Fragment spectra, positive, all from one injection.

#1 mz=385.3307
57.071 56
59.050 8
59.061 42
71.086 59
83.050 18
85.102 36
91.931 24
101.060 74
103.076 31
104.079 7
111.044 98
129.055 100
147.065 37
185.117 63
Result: C23H45O4+; most likely C23H44O4 as [M+H]+. No structure assigned. Likely class: Fatty Acyls. RT = 1.1 min.
Annotated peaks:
57.071 = C4H9+
59.050 = C3H7O+
71.086 = C5H11+
83.050 = C5H7O+
85.102 = C6H13+
101.060 = C5H9O2+
103.076 = C5H11O2+
111.044 = C6H7O2+
129.055 = C6H9O3+
147.065 = C6H11O4+
185.117 = C10H17O3+
Structure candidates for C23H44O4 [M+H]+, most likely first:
8% CCCCCCCCCCCCCOC(=O)CCCCC(=O)OCC(C)C (in silico)
3% CCCCCCCCCCCCCOC(=O)CCCCC(=O)OCCCC (in silico)
89% not listed

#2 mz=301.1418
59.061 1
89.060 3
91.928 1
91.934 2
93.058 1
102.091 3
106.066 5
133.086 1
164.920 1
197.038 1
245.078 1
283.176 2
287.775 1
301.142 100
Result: Fragments with one fitting formula: 106.066 C7H8N+, 89.060 C4H9O2+, 59.061 C2H7N2+. Often a marker: 89.060 (polyethylene glycol unit); isomers are possible. Formula: undetermined. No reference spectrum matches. RT = 1.2 min

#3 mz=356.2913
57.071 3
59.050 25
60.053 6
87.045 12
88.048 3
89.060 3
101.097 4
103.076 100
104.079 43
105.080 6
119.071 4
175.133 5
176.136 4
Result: C17H40NO6+; most likely C17H36O6 as [M+NH4]+. No structure assigned. What was isolated is the M+2 isotope of that ion. RT = 1.2 min

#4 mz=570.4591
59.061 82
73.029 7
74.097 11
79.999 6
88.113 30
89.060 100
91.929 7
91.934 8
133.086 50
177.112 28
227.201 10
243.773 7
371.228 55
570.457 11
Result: Fragments with one fitting formula: 89.060 C4H9O2+, 88.113 C5H14N+, 74.097 C4H12N+, 73.029 C3H5O2+, 59.061 C2H7N2+. Often a marker: 89.060 (polyethylene glycol unit); isomers are possible. Formula: undetermined. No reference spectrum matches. RT = 1.3 min

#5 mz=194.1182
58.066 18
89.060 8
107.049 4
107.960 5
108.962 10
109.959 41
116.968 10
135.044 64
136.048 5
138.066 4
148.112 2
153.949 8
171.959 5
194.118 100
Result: C11H16NO2+; most likely C11H15NO2 as [M+H]+. No structure assigned. RT = 1.3 min.
Annotated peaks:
58.066 = C3H8N+ loss of C8H8O2
107.049 = C7H7O+ loss of C4H9NO
135.044 = C8H7O2+ loss of C3H9N
194.118 = precursor

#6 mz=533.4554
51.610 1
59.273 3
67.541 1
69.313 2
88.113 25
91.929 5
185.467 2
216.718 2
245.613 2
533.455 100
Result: Composition C32H62NaO4+; not identified further. This ion alone may not settle the call. RT = 1.4 min

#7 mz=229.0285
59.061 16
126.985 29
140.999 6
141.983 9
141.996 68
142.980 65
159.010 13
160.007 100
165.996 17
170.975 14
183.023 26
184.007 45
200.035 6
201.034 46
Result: Reads as metal adduct ion. RT = 1.4 min

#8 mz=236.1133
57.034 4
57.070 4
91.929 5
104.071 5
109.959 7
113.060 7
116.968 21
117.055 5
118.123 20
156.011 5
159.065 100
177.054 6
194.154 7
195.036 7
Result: Tentatively triacetin, CC(=O)OCC(COC(C)=O)OC(C)=O or a related isomer (C9H14O6, [M+NH4]+). RT = 1.4 min.
Annotated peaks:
57.034 = C3H5O+ loss of C6H13NO5
113.060 = C6H9O2+ loss of C3H9NO4
117.055 = C5H9O3+ loss of C4H9NO3
159.065 = C7H11O4+ loss of C2H7NO2
Structure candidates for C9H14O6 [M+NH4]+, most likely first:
44% triacetin, CC(=O)OCC(COC(C)=O)OC(C)=O
56% not listed

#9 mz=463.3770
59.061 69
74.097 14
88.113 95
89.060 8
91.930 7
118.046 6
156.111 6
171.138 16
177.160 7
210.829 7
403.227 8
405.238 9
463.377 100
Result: Composition C27H52NaO4+; not identified further. This ion alone may not settle the call. Much of the strong signal is not assigned to this ion. RT = 1.5 min

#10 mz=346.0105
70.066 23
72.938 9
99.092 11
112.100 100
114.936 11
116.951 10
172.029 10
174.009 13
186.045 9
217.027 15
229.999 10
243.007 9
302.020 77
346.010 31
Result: Fragments with one fitting formula: 99.092 C5H11N2+, 70.066 C4H8N+. Often a marker: 70.066 (proline immonium); isomers are possible. Formula: undetermined. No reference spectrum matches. RT = 1.5 min

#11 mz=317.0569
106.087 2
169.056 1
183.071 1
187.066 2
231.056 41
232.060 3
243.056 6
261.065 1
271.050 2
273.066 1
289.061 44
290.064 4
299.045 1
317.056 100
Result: Tentative formulas, best first: C13H14N2NaO4S+, score 0.23. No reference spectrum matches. RT = 1.5 min

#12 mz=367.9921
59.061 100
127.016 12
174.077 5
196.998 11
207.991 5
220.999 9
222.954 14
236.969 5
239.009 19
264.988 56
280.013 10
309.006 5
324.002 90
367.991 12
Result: Reads as metal adduct ion. A better scan would help confirm this. RT = 1.5 min

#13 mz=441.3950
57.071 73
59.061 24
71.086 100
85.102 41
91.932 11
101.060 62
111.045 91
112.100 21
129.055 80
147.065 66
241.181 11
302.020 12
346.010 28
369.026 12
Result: C27H53O4+; most likely C27H52O4 as [M+H]+. No structure assigned. Likely class: Fatty Acyls. RT = 1.5 min.
Annotated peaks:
57.071 = C4H9+
71.086 = C5H11+
85.102 = C6H13+
101.060 = C5H9O2+
111.045 = C6H7O2+
129.055 = C6H9O3+
147.065 = C6H11O4+
241.181 = C14H25O3+
Structure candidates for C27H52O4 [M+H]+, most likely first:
14% CCCCCCCCCCCCCOC(=O)CCCCC(=O)OCCCCCCCC (in silico)
86% not listed

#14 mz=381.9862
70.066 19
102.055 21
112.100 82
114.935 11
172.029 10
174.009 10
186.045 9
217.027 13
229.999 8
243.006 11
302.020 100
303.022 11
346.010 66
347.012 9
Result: Likely iron adduct ion: FeC13H12NO9+. RT = 1.5 min

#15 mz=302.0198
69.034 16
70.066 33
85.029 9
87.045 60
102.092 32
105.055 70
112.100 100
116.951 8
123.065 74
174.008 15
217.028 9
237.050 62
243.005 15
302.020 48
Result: Fragments with one fitting formula: 105.055 C4H9O3+, 87.045 C4H7O2+, 85.029 C4H5O2+, 70.066 C4H8N+, 69.034 C4H5O+. Often a marker: 70.066 (proline immonium); isomers are possible. Formula: undetermined. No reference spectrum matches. RT = 1.5 min

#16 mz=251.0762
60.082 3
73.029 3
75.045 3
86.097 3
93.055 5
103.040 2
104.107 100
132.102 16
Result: Tentative composition C9H15O8+. A better scan would help confirm this. Much of the strong signal is not assigned to this ion. RT = 1.6 min

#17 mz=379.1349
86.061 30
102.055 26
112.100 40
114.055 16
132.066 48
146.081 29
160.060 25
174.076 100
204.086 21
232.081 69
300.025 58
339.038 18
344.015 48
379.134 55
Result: C14H23N2O10+; most likely C14H22N2O10 as [M+H]+. No structure assigned. Likely class: Carboxylic acids and derivatives. RT = 1.6 min.
Annotated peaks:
86.061 = C4H8NO+
102.055 = C4H8NO2+
114.055 = C5H8NO2+
132.066 = C5H10NO3+
146.081 = C6H12NO3+
160.060 = C6H10NO4+
174.076 = C7H12NO4+
204.086 = C8H14NO5+ loss of C6H9NO5
232.081 = C9H14NO6+ loss of C5H9NO4
379.134 = precursor

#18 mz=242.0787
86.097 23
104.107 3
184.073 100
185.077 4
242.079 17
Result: Fragments with one fitting formula: 86.097 C5H12N+. Tentative formulas, best first: C7H17NO6P+, score 0.57. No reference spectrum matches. RT = 1.6 min

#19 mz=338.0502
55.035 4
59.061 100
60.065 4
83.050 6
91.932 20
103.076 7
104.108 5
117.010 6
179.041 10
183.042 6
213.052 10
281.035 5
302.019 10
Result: Fragments with one fitting formula: 104.108 C5H14NO+, 103.076 C5H11O2+, 59.061 C2H7N2+. Formula: undetermined. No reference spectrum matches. RT = 1.6 min

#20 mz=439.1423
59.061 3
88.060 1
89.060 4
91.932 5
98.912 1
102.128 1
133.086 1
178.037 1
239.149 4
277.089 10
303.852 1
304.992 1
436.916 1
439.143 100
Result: Losses from the precursor: C6H10O5 to 277.089. Fragments with one fitting formula: 102.128 C6H16N+, 89.060 C4H9O2+, 59.061 C2H7N2+. Often a marker: 89.060 (polyethylene glycol unit); isomers are possible. Formula: undetermined. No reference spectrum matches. RT = 1.6 min

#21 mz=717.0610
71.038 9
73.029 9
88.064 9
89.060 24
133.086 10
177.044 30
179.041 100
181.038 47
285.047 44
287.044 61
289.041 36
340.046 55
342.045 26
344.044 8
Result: Fragments with one fitting formula: 89.060 C4H9O2+, 73.029 C3H5O2+. Often a marker: 89.060 (polyethylene glycol unit); isomers are possible. Formula: undetermined. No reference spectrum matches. RT = 1.6 min

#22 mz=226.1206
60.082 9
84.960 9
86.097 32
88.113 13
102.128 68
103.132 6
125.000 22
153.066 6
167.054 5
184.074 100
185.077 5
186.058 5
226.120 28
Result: Tentative composition C8H21NO4P+. This spectrum alone may not be enough to confirm it. RT = 1.6 min.
Annotated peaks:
60.082 = C3H10N+ loss of C5H11O4P
86.097 = C5H12N+ loss of C3H9O4P
88.113 = C5H14N+ loss of C3H7O4P
102.128 = C6H16N+ loss of C2H5O4P
125.000 = C2H6O4P+ loss of C6H15N
226.120 = precursor

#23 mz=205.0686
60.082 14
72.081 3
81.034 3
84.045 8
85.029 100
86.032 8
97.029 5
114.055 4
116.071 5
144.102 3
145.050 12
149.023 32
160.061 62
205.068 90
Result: [M+Na]+ of C6H14O6; probably Mannitol, OCC(O)C(O)C(O)C(O)CO or a near isomer. Likely class: Organooxygen compounds. A better scan would help confirm this. RT = 1.6 min.
Annotated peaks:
85.029 = C4H5O2+ loss of C2H9NaO4
97.029 = C5H5O2+ loss of CH9NaO4
145.050 = C6H9O4+ loss of H5NaO2
205.068 = precursor
Structure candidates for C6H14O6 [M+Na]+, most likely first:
87% Mannitol, OCC(O)C(O)C(O)C(O)CO
13% not listed

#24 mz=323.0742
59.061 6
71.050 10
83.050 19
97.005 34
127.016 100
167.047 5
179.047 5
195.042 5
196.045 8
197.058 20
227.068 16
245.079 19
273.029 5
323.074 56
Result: C10H20KO9+; most likely C10H20O9 as [M+K]+. No structure assigned. This ion alone may not settle the call. RT = 1.6 min.
Annotated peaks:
71.050 = C4H7O+
83.050 = C5H7O+
97.005 = C3H6KO+
127.016 = C4H8KO2+ loss of C6H12O7
167.047 = C7H12KO2+ loss of C3H8O7
179.047 = C8H12KO2+ loss of C2H8O7
195.042 = C8H12KO3+ loss of C2H8O6
197.058 = C8H14KO3+ loss of C2H6O6
227.068 = C9H16KO4+ loss of CH4O5
245.079 = C9H18KO5+ loss of CH2O4
323.074 = precursor

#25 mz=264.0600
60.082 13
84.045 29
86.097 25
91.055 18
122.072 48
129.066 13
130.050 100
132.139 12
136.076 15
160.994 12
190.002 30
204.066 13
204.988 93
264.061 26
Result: Tentative composition C7H16NNaO6P+. This ion alone may not settle the call. RT = 1.6 min.
Annotated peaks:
60.082 = C3H10N+
84.045 = C4H6NO+ loss of C3H10NaO5P
86.097 = C5H12N+ loss of C2H4NaO6P
91.055 = C7H7+ loss of H9NNaO6P
130.050 = C5H8NO3+ loss of C2H8NaO3P
204.988 = C4H7NaO6P+ loss of C3H9N
264.061 = precursor

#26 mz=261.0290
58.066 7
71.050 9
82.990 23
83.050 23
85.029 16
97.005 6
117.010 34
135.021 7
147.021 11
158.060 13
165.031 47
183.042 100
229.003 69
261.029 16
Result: Likely calcium adduct ion: CaC8H13O7+. RT = 1.6 min

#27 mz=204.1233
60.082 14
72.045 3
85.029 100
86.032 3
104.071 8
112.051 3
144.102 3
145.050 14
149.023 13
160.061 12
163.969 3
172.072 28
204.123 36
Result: Tentatively Acetylcarnitine, CC(=O)OC(CC(=O)O)C[N+](C)(C)C or a related isomer (C9H18NO4, [M]+). RT = 1.6 min.
Annotated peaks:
60.082 = C3H10N+ loss of C6H8O4
85.029 = C4H5O2+ loss of C5H13NO2
104.071 = C4H10NO2+ loss of C5H8O2
145.050 = C6H9O4+ loss of C3H9N
160.061 = C6H10NO4+ loss of C3H8
204.123 = precursor
Structure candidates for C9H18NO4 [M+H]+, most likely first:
30% Acetylcarnitine, CC(=O)OC(CC(=O)O)C[N+](C)(C)C
70% not listed

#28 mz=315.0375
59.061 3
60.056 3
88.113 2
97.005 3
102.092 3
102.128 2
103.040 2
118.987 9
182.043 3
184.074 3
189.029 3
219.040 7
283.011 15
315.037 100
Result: Losses from the precursor: CH4O to 283.011. Fragments with one fitting formula: 103.040 C4H7O3+, 102.128 C6H16N+, 88.113 C5H14N+, 59.061 C2H7N2+. Formula: undetermined. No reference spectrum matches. RT = 1.7 min

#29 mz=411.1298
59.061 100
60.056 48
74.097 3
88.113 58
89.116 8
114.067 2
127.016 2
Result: Fragments with one fitting formula: 88.113 C5H14N+, 59.061 C2H7N2+. Tentative formulas, best first: C20H19N4O6+, score 0.18. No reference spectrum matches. RT = 1.7 min

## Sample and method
Source: Homo sapiens
Acquired on: Q-Exactive
Preparation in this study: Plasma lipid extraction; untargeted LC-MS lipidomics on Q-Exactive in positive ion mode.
Clinical group: normal control
Material: plasma
Method: positive mode LC-MS, Q-Exactive
Title: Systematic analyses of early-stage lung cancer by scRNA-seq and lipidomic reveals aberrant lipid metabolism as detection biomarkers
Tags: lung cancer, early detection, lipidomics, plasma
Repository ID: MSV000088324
